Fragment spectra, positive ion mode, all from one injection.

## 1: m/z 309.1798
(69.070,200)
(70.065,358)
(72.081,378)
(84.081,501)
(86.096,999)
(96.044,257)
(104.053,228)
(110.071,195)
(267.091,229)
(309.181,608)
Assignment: Likely formula C16H24N2O4 ([M+H]+, ion C16H25N2O4+). Estimated probability 0.70. RT 149 s.
Peak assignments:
69.070 C5H9+
70.065 C4H8N+
72.081 C4H10N+
84.081 C5H10N+
86.096 C5H12N+
96.044 C5H6NO+
309.181 C16H25N2O4+ (precursor)

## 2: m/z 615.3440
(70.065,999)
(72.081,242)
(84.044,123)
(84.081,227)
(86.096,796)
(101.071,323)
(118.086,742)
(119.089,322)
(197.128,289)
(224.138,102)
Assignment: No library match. No formula scored well. Low-mass fragments fit 118.086 C5H12NO2+, 101.071 C4H9N2O+, 86.096 C5H12N+, 84.081 C5H10N+, 84.044 C4H6NO+, 72.081 C4H10N+, 70.065 C4H8N+. Possible markers: 86.096 (leucine or isoleucine immonium), 84.081 (lysine or pipecolate immonium), 70.065 (proline immonium). RT 150 s.

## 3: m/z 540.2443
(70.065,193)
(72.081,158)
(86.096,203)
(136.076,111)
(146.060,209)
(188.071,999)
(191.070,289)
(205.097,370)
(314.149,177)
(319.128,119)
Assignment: Best ion formula, uncertain: C27H34N5O7+. Estimated probability 0.56. RT 152 s.
Peak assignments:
70.065 C4H8N+
72.081 C4H10N+
86.096 C5H12N+
136.076 C8H10NO+
146.060 C9H8NO+
188.071 C11H10NO2+
191.070 C11H11O3+
205.097 C11H13N2O2+
314.149 C17H20N3O3+
319.128 C16H19N2O5+

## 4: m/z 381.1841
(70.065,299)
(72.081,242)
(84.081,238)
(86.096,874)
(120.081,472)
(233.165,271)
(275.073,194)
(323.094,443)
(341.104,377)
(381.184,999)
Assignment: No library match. No formula scored well. Low-mass fragments fit 120.081 C8H10N+, 86.096 C5H12N+, 84.081 C5H10N+, 72.081 C4H10N+, 70.065 C4H8N+. Possible markers: 120.081 (phenylalanine immonium), 86.096 (leucine or isoleucine immonium), 84.081 (lysine or pipecolate immonium). RT 141 s.

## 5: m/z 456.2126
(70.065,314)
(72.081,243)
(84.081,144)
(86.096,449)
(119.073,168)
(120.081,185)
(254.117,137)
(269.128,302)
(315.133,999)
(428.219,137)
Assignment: Tentatively Renieramide, CC(C)CC1NC(=O)C(N)Cc2ccc(O)c(c2)Oc2ccc(cc2)CC(C(=O)O)NC1=O or a related isomer (C24H29N3O6, [M+H]+). Likely class: Carboxylic acids and derivatives. Estimated probability 0.52. RT 156 s.
Peak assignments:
70.065 C4H8N+
72.081 C4H10N+
84.081 C5H10N+
86.096 C5H12N+
119.073 C8H9N+•
120.081 C8H10N+
254.117 C16H16NO2+
269.128 C16H17N2O2+
315.133 C17H19N2O4+
428.219 C23H30N3O5+ (loss of CO)
Chance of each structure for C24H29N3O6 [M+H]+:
Renieramide, CC(C)CC1NC(=O)C(N)Cc2ccc(O)c(c2)Oc2ccc(cc2)CC(C(=O)O)NC1=O 0.41
CCC(C)C1NC(=O)C(N)Cc2ccc(O)c(c2)Oc2ccc(cc2)CC(C(=O)O)NC1=O (in silico) 0.03
something else 0.56

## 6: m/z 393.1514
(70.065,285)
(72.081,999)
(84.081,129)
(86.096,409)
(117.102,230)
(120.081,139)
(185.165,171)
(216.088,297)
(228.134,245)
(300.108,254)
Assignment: [M+H]+ of C16H20N6O6; best candidate, uncertain: COC(=O)NC(C(=O)OC)C(O)Cc1c(C)nc2n(C)c3nc[nH]c3c(=O)n12. Likely class: Carboxylic acids and derivatives. A better scan would help confirm this. Estimated probability 0.59. RT 149 s.
Peak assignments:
70.065 C4H8N+
72.081 C4H10N+
84.081 C5H10N+
86.096 C5H12N+
117.102 C5H13N2O+
120.081 C8H10N+
216.088 C10H10N5O+
228.134 C10H18N3O3+
300.108 C14H14N5O3+ (loss of C2H7NO3)
Chance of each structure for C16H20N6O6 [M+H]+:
COC(=O)NC(C(=O)OC)C(O)Cc1c(C)nc2n(C)c3nc[nH]c3c(=O)n12 0.59
something else 0.41

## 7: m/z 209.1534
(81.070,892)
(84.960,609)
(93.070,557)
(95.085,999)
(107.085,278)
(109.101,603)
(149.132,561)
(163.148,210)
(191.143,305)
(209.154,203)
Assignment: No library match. No formula scored well. Losses from the precursor: H2O to 191.143, CH2O2 to 163.148, C2H4O2 to 149.132. Low-mass fragments fit 163.148 C12H19+, 149.132 C11H17+, 109.101 C8H13+, 107.085 C8H11+, 95.085 C7H11+, 93.070 C7H9+, 81.070 C6H9+. RT 141 s.

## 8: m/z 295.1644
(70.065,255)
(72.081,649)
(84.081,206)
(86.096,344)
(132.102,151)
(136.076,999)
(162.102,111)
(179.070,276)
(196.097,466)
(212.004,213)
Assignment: Tentatively COC(=O)C(Cc1ccc(O)cc1)NC(=O)C(N)C(C)C or a related isomer (C15H22N2O4, [M+H]+). Likely class: Carboxylic acids and derivatives. Estimated probability 0.51. RT 139 s.
Peak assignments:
70.065 C4H8N+
72.081 C4H10N+
84.081 C5H10N+
86.096 C5H12N+
132.102 C6H14NO2+
136.076 C8H10NO+
179.070 C10H11O3+
196.097 C10H14NO3+ (loss of C5H9NO)
Chance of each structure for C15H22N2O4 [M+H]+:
COC(=O)C(Cc1ccc(O)cc1)NC(=O)C(N)C(C)C 0.51
something else 0.49

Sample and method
Organism or sample type: Mus musculus
MS platform: Q Exactive
Preparation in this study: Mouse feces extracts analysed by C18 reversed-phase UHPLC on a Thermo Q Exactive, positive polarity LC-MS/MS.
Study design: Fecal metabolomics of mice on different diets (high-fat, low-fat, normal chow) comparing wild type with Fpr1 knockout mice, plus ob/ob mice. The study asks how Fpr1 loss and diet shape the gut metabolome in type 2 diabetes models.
Material: feces
Medium: normal chow diet
Genotype: wild type
Study: SEED - Fpr1
